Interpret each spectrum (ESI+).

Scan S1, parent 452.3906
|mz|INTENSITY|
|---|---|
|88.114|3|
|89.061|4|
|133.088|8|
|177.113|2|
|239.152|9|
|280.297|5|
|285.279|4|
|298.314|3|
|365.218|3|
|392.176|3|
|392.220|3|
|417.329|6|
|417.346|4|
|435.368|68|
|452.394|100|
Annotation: C24H54NO6+; most likely C24H50O6 as [M+NH4]+. No structure assigned. A better scan would help confirm this. (p = 0.72). Retention time: 157 s.
Peak formulas, by exact mass: 452.394 precursor; 435.368 C24H51O6+
Chance of each structure for C24H50O6 [M+NH4]+: CCCCCCCCCCCCCCOCCOCCOCCOCCOCCO (46%); other (54%)

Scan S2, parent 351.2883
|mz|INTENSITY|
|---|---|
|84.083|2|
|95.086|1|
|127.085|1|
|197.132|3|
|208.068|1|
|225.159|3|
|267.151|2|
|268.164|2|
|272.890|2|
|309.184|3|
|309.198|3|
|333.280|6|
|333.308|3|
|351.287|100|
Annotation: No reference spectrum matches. No confident formula. Losses from the precursor: H2O to 333.280. Fragments with one fitting formula: 95.086 C7H11+. Retention time: 161 s.

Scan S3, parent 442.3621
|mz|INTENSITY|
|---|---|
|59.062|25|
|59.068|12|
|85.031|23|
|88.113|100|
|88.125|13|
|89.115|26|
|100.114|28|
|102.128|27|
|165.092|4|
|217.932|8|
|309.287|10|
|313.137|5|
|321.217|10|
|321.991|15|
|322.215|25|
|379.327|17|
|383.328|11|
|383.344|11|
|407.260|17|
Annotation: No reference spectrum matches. No confident formula. Fragments with one fitting formula: 102.128 C6H16N+, 88.113 C5H14N+. Retention time: 161 s.

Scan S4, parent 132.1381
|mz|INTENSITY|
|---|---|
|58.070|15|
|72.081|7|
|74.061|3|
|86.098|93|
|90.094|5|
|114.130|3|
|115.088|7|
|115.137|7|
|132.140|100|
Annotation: Ion formula probably C7H18NO+. A better scan would help confirm this. Some main peaks are unassigned, so the spectrum may be mixed. Retention time: 168 s.

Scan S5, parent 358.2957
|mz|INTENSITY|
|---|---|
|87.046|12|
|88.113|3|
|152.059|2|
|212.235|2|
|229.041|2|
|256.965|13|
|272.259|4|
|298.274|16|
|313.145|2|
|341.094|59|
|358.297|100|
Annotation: Ion formula probably C20H40NO4+. The call may need more than this one scan. Retention time: 169 s.

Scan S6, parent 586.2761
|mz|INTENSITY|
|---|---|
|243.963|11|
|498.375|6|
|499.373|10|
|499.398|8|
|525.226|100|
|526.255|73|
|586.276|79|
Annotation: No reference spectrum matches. Candidate ion formulas, none certain: C23H50NNaO10PS+ (score 0.81, explains 71%). The first would be C23H50NO10PS as [M+Na]+. If C23H50NNaO10PS+: main product ions: 526.255 C21H46NNaO8PS+, 525.226 C21H43NaO9PS+. Retention time: 170 s.

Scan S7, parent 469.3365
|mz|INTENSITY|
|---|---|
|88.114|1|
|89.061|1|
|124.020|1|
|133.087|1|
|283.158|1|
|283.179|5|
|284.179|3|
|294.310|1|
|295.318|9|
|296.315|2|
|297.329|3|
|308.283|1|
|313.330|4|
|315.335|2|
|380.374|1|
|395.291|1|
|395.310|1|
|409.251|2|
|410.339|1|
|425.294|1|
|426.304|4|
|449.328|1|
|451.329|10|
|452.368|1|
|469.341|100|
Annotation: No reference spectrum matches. No confident formula. Losses from the precursor: H2O to 451.329. Fragments with one fitting formula: 133.087 C6H13O3+. Retention time: 171 s.

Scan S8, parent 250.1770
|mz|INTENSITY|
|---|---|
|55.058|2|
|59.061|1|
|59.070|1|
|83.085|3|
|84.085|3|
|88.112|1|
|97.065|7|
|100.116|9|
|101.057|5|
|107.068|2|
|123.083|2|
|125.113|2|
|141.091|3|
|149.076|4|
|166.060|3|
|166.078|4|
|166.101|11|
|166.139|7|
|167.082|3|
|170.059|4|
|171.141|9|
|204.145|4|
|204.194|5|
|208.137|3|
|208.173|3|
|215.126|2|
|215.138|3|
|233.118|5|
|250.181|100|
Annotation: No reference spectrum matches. No confident formula. Fragments with one fitting formula: 97.065 C6H9O+, 88.112 C5H14N+, 83.085 C6H11+, 59.061 C2H7N2+. Retention time: 176 s.

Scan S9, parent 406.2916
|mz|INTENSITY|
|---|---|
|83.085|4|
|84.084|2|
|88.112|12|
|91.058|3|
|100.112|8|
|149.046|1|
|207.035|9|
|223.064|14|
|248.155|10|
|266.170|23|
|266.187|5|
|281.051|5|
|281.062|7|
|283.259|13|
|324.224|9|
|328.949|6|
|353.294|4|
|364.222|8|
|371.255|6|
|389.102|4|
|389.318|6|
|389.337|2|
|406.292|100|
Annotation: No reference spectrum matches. No confident formula. Losses from the precursor: H2O + NH3 to 371.255. Fragments with one fitting formula: 100.112 C6H14N+, 88.112 C5H14N+, 83.085 C6H11+. Retention time: 185 s.

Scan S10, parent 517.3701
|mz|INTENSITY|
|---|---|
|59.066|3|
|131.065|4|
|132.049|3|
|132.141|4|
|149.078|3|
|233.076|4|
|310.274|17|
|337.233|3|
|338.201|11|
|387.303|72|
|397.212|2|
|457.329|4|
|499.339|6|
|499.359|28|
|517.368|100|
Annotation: Composition C26H54NaO8+; not identified further. This ion alone may not settle the call. Retention time: 187 s.

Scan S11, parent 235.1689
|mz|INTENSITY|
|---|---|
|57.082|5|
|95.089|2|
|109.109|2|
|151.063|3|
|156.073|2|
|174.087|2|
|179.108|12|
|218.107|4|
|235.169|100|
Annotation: Ion formula probably C15H23O2+. Retention time: 189 s.

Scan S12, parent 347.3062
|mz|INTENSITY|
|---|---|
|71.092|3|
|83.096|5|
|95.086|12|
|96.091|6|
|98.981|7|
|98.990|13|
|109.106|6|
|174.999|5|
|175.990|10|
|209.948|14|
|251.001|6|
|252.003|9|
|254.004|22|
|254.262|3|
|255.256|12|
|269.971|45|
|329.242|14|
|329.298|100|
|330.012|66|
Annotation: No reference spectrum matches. No confident formula. Losses from the precursor: H2O to 329.298. Fragments with one fitting formula: 95.086 C7H11+. Retention time: 189 s.

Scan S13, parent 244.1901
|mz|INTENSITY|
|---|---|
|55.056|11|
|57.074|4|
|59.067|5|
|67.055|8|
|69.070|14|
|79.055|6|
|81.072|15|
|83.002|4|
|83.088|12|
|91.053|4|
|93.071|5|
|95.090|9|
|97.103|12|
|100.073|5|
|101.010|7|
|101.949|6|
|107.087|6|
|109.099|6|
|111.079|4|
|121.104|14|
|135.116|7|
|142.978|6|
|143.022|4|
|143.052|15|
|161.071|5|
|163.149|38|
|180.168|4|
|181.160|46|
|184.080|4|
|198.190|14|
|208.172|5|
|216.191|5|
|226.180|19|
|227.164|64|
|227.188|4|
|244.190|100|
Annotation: Composition C13H26NO3+; not identified further. This ion alone may not settle the call. Retention time: 199 s.

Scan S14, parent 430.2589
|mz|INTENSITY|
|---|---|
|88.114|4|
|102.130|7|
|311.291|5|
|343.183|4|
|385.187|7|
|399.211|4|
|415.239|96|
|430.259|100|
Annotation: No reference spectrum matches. No confident formula. Retention time: 202 s.

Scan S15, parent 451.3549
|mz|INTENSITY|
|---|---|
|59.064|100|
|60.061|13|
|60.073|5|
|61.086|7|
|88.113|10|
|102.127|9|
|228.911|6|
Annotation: Ion formula probably C29H48NaO2+. This ion alone may not settle the call. Retention time: 215 s.

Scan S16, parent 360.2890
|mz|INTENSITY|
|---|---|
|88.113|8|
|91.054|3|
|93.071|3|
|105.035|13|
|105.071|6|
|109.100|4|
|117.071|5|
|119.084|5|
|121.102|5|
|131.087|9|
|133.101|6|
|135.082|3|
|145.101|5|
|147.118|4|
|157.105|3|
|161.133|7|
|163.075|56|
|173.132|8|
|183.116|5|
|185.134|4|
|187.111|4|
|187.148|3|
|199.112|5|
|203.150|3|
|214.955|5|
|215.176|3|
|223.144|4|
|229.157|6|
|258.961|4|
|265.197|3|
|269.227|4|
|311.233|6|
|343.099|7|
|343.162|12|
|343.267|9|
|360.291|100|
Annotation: Ion formula probably C23H38NO2+. A better scan would help confirm this. (p = 0.75). Retention time: 226 s.
Peak formulas, by exact mass: 360.291 precursor; 269.227 C20H29+; 265.197 C20H25+; 187.148 C14H19+; 185.134 C14H17+; 173.132 C13H17+; 163.075 C10H11O2+; 161.133 C12H17+; 147.118 C11H15+; 145.101 C11H13+; 135.082 C9H11O+; 133.101 C10H13+; 121.102 C9H13+; 117.071 C9H9+; 105.071 C8H9+; 105.035 C7H5O+; 93.071 C7H9+; 91.054 C7H7+; 88.113 C5H14N+

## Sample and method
Sample origin: Mus musculus
This injection: material: sciatic nerve; genotype: db/db; health: diabetic; enos background: +/+
Study: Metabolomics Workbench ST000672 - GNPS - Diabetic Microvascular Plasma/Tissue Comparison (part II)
